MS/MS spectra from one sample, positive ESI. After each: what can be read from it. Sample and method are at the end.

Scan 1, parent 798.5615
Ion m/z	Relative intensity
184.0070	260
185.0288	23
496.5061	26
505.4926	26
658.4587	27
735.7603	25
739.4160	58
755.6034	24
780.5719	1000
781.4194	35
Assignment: Ion formula probably C44H81NO9P+. A better scan would help confirm this. Much of the strong signal is not assigned to this ion. RT = 2517 s

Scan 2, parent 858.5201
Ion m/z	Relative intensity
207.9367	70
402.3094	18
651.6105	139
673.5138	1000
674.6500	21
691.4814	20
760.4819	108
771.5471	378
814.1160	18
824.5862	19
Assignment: Ion C46H78NNaO10P+, likely [M+Na]+ of C46H78NO10P; structure open. Likely class: Glycerophospholipids. A better scan would help confirm this. (p = 0.91). RT = 2526 s

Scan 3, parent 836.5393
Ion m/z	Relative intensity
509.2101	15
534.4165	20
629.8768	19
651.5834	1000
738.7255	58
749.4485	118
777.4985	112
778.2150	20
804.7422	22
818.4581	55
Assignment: A weak lead: PS 40:6, C46H78NO10P, [M+H]+. A better scan would help confirm this. (p = 0.66). RT = 2532 s

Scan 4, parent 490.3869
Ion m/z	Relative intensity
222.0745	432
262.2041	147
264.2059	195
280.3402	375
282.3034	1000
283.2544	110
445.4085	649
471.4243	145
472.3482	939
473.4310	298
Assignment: Ion formula probably C30H52NO4+. Much of the strong signal is not assigned to this ion. RT = 2533 s

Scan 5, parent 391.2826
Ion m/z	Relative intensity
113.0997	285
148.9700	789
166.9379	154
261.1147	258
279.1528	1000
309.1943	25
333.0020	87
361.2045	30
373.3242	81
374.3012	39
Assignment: Ion formula probably C24H39O4+. Much of the strong signal is not assigned to this ion. RT = 2539 s

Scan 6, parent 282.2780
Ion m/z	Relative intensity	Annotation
95.0853	107	C7H11+
97.1010	159	C7H13+
111.1166	111	C8H15+
114.0910	125	C6H12NO+
128.1066	102	C7H14NO+
135.1164	133	C10H15+
149.1320	116	C11H17+
247.2412	379	C18H31+ loss of H2O + NH3
265.2518	340	C18H33O+ loss of NH3
282.2784	1000	precursor
Assignment: A weak lead: FA 18:1 amide, C18H35NO, [M+H]+. (p = 0.50). RT = 2545 s

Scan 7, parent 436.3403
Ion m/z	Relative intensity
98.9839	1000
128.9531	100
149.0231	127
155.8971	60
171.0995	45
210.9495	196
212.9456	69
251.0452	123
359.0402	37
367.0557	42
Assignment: Ion formula probably C26H46NO4+. A better scan would help confirm this. Much of the strong signal is not assigned to this ion. RT = 2545 s

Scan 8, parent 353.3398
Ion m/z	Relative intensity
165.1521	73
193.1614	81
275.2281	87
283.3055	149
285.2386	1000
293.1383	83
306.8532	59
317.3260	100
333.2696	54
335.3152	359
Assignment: Composition C23H45O2+; not identified further. A better scan would help confirm this. Much of the strong signal is not assigned to this ion. RT = 2555 s

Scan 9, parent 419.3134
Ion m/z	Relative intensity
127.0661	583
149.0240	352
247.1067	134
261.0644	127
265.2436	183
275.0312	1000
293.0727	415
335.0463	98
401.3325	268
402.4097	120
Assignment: Composition C26H43O4+; not identified further. A better scan would help confirm this. Much of the strong signal is not assigned to this ion. RT = 2558 s

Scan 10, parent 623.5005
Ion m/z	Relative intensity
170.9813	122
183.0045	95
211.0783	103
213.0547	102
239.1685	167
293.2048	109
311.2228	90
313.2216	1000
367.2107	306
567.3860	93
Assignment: Composition C41H67O4+; not identified further. A better scan would help confirm this. Much of the strong signal is not assigned to this ion. RT = 2562 s

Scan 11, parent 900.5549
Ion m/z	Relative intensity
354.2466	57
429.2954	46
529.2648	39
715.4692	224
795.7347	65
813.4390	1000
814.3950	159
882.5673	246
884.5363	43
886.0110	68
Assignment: Composition C47H83NO13P+; not identified further. Another ion of the same compound would help confirm this. RT = 2563 s

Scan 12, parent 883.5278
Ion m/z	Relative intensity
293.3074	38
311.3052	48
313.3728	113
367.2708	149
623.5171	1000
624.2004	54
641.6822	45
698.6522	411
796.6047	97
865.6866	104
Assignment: A weak lead: PI 38:6, C47H79O13P, [M+H]+. A better scan would help confirm this. (p = 0.69). RT = 2564 s

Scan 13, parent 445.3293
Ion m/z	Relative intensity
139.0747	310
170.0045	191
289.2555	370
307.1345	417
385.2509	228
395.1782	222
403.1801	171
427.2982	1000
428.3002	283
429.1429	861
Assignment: Ion formula probably C28H45O4+. A better scan would help confirm this. Much of the strong signal is not assigned to this ion. RT = 2566 s

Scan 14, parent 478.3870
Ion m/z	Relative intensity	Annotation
138.8953	60
139.1485	63	C10H19+
149.0229	1000	C8H5O3+
157.0817	65
230.0634	65
266.8452	65
Assignment: Ion formula probably C29H52NO4+. (p = 0.85). RT = 2577 s

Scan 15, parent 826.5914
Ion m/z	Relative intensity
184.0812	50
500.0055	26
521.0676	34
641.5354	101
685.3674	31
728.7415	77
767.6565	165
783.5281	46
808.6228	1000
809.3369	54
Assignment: Composition C46H85NO9P+; not identified further. A better scan would help confirm this. Much of the strong signal is not assigned to this ion. RT = 2579 s

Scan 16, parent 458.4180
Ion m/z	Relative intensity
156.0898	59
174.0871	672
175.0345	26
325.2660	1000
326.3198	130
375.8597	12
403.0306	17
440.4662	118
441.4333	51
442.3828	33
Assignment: Composition C27H56NO4+; not identified further. A better scan would help confirm this. RT = 2583 s

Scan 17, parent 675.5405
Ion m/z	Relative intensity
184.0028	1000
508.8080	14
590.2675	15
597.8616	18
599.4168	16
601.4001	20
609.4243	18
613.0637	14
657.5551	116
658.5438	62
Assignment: Ion formula probably C37H76N2O6P+. RT = 2584 s

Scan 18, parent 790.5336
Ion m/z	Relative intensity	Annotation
95.0853	240	C7H11+
131.0848	222	C10H11+
184.0729	220	C5H15NO4P+
267.2099	251	C20H27+
309.2203	338	C22H29O+
341.3035	853	C21H41O3+
365.2462	555	C25H33O2+
649.5171	1000	C43H69O4+
666.5127	336	C43H71O3P+•
790.5370	252	precursor
Assignment: Ion formula probably C45H77NO8P+. (p = 0.86). RT = 2590 s

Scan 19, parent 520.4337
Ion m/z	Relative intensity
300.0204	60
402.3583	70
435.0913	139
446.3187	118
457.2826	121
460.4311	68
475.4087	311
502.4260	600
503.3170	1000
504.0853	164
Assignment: Ion formula probably C32H58NO4+. Much of the strong signal is not assigned to this ion. RT = 2593 s

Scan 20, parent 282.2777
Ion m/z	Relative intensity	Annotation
95.0853	113	C7H11+
97.1010	163	C7H13+
111.1166	110	C8H15+
114.0910	129	C6H12NO+
128.1066	103	C7H14NO+
135.1164	128	C10H15+
149.1320	122	C11H17+
247.2412	383	C18H31+ loss of H2O + NH3
265.2517	322	C18H33O+ loss of NH3
282.2783	1000	precursor
Assignment: A weak lead: FA 18:1 amide, C18H35NO, [M+H]+. (p = 0.53). RT = 2609 s

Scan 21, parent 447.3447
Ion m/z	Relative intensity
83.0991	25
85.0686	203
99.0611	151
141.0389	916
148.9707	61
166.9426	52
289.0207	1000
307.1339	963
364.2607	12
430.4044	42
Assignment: Ion formula probably C28H47O4+. A better scan would help confirm this. Much of the strong signal is not assigned to this ion. RT = 2618 s

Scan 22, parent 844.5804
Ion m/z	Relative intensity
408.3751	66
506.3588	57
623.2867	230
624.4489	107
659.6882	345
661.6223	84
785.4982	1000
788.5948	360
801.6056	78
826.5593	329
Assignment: Ion formula probably C49H83NO8P+. A better scan would help confirm this. RT = 2622 s

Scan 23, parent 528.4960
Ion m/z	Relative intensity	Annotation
97.1007	108	C7H13+
103.0027	47	C3H3O4+
111.1165	81	C8H15+
192.0328	44
262.2522	1000	C18H32N+
375.3614	118
393.3732	93
411.3824	72	C26H51O3+
465.4317	67
465.7686	45
Assignment: Composition C32H66NO4+; not identified further. A better scan would help confirm this. (p = 0.94). RT = 2625 s

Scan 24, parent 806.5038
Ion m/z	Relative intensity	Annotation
219.0956	10
241.1045	74	C10H18NaO5+
370.1407	487	C22H21NNaO3+
588.3390	951
589.4692	19
665.5509	10
806.5042	1000	precursor
Assignment: Ion C48H69N3NaO6+, likely [M+Na]+ of C48H69N3O6; structure open. Likely class: Benzene and substituted derivatives. A better scan would help confirm this. (p = 0.75). RT = 2638 s.
Ranked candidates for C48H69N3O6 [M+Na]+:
Irganox 3114, CC(C)(C)c1cc(Cn2c(=O)n(Cc3cc(C(C)(C)C)c(O)c(C(C)(C)C)c3)c(=O)n(Cc3cc(C(C)(C)C)c(O)c(C(C)(C)C)c3)c2=O)cc(C(C)(C)C)c1O (0.30)
something else (0.70)

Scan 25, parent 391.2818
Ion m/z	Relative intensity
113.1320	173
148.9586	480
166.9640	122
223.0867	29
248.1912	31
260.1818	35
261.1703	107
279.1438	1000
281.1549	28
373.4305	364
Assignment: Ion formula probably C24H39O4+. A better scan would help confirm this. Much of the strong signal is not assigned to this ion. RT = 2666 s

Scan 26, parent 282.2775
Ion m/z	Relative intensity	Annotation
95.0854	110	C7H11+
97.1010	160	C7H13+
111.1167	112	C8H15+
114.0911	122	C6H12NO+
128.1067	93	C7H14NO+
135.1166	136	C10H15+
149.1322	109	C11H17+
247.2414	370	C18H31+ loss of H2O + NH3
265.2520	326	C18H33O+ loss of NH3
282.2786	1000	precursor
Assignment: A weak lead: FA 18:1 amide, C18H35NO, [M+H]+. (p = 0.53). RT = 2672 s

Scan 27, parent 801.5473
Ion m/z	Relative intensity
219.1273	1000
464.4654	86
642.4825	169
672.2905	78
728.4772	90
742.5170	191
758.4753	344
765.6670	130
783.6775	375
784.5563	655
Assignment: Ion formula probably C48H73N4O6+. A better scan would help confirm this. RT = 2672 s

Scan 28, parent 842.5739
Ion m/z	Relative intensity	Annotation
184.1189	412	C7H14N5O+
220.0440	440	C5H8N4O6+•
288.1459	423
313.2011	512
657.8489	869
701.5240	492	C45H69N2O4+
728.4911	432	C47H62N5O2+
779.9471	355
824.4413	1000
825.3346	758
Assignment: Ion formula probably C50H76N5O6+. Another ion of the same compound would help confirm this. (p = 0.58). RT = 2673 s

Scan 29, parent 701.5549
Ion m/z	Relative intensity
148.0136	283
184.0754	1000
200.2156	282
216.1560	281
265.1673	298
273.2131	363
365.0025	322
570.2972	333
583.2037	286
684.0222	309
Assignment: Likely the lipid SM 34:2;O2 (C39H77N2O6P, [M+H]+). RT = 2675 s

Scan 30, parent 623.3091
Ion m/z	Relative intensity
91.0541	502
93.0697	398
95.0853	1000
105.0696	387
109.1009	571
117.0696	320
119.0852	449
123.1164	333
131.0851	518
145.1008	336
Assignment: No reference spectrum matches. Candidate ion formulas, none certain: C25H51O17+ 0.47. Low-mass fragments fit 145.1008 C11H13+, 131.0851 C10H11+, 123.1164 C9H15+, 119.0852 C9H11+, 117.0696 C9H9+, 109.1009 C8H13+, 105.0696 C8H9+, 95.0853 C7H11+, 93.0697 C7H9+, 91.0541 C7H7+. RT = 2680 s

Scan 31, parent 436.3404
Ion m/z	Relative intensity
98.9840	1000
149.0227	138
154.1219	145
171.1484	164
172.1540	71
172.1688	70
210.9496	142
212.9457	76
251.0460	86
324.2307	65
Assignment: Ion formula probably C26H46NO4+. A better scan would help confirm this. Much of the strong signal is not assigned to this ion. RT = 2681 s

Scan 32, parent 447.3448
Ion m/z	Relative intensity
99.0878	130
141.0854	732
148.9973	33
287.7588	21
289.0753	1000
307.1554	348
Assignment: Ion formula probably C28H47O4+. A better scan would help confirm this. Much of the strong signal is not assigned to this ion. RT = 2686 s

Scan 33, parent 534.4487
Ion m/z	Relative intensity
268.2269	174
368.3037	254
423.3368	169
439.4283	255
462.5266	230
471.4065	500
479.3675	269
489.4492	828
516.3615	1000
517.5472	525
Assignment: Ion formula probably C33H60NO4+. A better scan would help confirm this. RT = 2691 s

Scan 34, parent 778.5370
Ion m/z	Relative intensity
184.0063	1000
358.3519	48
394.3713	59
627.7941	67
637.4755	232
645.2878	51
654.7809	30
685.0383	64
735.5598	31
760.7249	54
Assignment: Ion formula probably C44H77NO8P+. A better scan would help confirm this. (p = 0.70). RT = 2693 s

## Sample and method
Source: Mus musculus
Acquired on: LTQ Orbitrap Velos
Strain: C57BL/6J
Method: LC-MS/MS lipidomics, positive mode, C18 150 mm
Time: 1 days
Material: brain cortex
Extract: MPLEx chloroform/methanol, lipid phase
Treatment: West Nile virus E218A mutant
Project: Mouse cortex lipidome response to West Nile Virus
